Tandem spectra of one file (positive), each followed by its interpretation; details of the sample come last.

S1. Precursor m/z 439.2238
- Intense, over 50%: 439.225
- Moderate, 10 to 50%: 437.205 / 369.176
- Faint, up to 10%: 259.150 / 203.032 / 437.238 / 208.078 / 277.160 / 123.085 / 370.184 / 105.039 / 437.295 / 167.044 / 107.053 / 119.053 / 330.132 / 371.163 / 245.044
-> Best ion formula, uncertain: C25H31N2O5+. Elutes at 3.4 min.

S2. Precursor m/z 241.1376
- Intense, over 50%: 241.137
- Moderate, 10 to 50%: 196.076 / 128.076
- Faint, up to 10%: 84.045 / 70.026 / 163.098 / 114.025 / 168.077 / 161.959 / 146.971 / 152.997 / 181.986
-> Not annotated. Elutes at 0.5 min.

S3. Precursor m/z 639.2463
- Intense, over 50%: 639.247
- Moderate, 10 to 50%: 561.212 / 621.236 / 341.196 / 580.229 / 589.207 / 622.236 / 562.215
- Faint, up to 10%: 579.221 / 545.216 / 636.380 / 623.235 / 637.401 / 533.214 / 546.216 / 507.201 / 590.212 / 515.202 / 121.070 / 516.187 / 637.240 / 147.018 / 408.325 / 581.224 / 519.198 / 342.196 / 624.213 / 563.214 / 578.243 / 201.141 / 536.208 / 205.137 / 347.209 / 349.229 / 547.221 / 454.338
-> Best ion formula, uncertain: C35H35N4O8+. Elutes at 5.1 min.

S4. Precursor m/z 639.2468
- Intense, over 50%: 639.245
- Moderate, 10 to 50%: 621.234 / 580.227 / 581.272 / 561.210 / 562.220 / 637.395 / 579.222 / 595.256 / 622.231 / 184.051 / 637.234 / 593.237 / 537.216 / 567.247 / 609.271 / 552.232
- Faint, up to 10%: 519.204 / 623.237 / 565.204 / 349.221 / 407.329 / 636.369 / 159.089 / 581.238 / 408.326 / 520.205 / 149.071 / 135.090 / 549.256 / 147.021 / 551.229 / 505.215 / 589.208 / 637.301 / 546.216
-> Best ion formula, uncertain: C35H35N4O8+. Elutes at 5.1 min.

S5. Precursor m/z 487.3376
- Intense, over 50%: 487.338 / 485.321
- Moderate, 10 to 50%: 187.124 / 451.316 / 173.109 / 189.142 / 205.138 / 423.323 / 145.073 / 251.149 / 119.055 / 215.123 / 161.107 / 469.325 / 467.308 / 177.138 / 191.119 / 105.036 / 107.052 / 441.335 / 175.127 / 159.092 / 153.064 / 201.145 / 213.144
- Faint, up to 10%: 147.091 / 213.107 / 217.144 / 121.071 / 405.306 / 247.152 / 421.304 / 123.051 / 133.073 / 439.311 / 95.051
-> Mass differences fit H2O to 469.325, 2 H2O to 451.316. By mass alone: 161.107 C10H13N2+, 159.092 C10H11N2+. Commonly read as 159.092 (tryptophan immonium), though other structures fit. Elutes at 4.6 min.

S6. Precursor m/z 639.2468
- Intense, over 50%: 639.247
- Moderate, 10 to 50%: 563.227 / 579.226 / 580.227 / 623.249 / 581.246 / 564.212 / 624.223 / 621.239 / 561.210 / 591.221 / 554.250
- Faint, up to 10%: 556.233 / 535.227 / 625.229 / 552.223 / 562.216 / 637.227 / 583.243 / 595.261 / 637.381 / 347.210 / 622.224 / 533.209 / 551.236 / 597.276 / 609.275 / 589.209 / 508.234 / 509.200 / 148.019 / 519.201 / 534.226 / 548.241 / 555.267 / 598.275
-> Best ion formula, uncertain: C35H35N4O8+. Elutes at 5.0 min.

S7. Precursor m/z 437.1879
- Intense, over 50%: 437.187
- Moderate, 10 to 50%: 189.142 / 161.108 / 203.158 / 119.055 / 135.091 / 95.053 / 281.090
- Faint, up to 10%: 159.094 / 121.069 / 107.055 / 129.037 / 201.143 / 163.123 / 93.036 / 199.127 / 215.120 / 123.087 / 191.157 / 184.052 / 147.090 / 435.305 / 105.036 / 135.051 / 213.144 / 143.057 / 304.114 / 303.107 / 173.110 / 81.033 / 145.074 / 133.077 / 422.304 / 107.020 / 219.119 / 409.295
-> By mass alone: 163.123 C10H15N2+, 161.108 C10H13N2+, 81.033 C5H5O+. Elutes at 4.7 min.

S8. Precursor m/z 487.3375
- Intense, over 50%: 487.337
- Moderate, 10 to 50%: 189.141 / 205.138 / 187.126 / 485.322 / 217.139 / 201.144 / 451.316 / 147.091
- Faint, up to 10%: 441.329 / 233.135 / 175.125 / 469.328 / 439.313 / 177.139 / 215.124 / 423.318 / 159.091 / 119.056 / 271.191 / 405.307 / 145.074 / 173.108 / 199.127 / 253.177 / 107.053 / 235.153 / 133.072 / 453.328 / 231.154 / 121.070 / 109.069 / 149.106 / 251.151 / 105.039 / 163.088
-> Mass differences fit 2 H2O to 451.316. By mass alone: 147.091 C9H11N2+. Elutes at 4.6 min.

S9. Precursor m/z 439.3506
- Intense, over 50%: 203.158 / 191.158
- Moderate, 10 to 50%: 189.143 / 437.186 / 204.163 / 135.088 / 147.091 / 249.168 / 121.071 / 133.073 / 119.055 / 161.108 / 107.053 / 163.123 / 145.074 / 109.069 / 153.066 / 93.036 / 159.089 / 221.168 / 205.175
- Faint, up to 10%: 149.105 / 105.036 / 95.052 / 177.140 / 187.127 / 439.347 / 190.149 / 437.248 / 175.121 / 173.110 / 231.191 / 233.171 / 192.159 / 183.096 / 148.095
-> By mass alone: 163.123 C10H15N2+, 153.066 C7H9N2O2+, 147.091 C9H11N2+. Elutes at 4.9 min.

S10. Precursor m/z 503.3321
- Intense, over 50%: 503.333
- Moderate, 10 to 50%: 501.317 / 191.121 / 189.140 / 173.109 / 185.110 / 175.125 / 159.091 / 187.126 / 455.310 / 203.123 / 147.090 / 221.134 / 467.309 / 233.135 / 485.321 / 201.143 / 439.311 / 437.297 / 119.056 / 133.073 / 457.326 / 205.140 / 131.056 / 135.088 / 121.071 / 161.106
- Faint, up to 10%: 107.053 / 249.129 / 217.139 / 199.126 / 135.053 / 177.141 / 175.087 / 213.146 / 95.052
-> Mass differences fit H2O to 485.321, 2 H2O to 467.309, CH2O2 to 457.326. By mass alone: 159.091 C10H11N2+. Commonly read as 159.091 (tryptophan immonium), though other structures fit. Elutes at 4.0 min.

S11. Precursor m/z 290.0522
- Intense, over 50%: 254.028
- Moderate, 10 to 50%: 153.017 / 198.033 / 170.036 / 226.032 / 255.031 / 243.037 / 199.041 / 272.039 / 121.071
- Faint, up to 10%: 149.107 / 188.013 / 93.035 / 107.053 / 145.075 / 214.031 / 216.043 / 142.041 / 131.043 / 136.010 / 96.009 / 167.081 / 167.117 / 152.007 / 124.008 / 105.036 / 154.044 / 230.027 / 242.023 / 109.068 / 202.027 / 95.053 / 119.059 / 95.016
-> By mass alone: 167.081 C8H11N2O2+. Elutes at 2.9 min.

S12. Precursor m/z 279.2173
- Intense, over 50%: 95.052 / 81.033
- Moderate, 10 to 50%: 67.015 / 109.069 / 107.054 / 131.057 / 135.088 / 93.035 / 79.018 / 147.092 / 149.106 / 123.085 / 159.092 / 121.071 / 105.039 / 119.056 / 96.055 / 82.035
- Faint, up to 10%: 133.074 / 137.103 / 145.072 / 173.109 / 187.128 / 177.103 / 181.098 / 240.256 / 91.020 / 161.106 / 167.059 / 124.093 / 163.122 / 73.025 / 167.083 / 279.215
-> By mass alone: 147.092 C9H11N2+, 79.018 C5H3O+. Elutes at 5.0 min.

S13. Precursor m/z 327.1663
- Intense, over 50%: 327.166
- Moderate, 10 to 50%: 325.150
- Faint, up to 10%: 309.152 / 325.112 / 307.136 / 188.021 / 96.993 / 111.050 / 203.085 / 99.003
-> Tentative formulas, best first: C13H27O9+, score 0.18. Elutes at 2.8 min.

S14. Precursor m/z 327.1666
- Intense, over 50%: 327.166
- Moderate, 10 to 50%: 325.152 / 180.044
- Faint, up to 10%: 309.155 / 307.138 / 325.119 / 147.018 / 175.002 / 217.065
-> Tentative formulas, best first: C20H21F2N2+, score 0.52; C14H23N4O5+, score 0.41. Top candidate: [M+H]+ of C20H20F2N2. Elutes at 2.8 min.

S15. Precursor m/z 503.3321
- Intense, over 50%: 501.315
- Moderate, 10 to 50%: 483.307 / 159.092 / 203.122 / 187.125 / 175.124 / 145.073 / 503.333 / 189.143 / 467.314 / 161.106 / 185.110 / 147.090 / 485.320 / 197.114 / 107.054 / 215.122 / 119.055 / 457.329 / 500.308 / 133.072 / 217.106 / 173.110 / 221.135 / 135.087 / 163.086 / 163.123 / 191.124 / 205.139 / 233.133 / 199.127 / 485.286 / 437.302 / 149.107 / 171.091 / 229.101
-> Mass differences fit H2O to 485.320. By mass alone: 171.091 C11H11N2+, 163.123 C10H15N2+, 159.092 C10H11N2+. Commonly read as 159.092 (tryptophan immonium), though other structures fit. Elutes at 4.0 min.

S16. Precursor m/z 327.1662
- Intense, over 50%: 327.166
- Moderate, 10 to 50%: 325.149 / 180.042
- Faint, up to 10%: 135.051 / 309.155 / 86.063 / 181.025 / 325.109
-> Tentative formulas, best first: C13H27O9+, score 0.40. Mass differences fit H2O to 309.155. Elutes at 2.8 min.

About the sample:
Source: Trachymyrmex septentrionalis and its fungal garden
MS platform: impact HD
Study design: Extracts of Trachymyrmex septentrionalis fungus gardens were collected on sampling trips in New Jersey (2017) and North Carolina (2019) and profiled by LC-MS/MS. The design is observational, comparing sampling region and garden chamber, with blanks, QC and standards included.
Extract: dichloromethane:methanol 2:1
Latitude and longitude as deposited: 35.86 N, 78.76 W
Material: fungus garden
Project: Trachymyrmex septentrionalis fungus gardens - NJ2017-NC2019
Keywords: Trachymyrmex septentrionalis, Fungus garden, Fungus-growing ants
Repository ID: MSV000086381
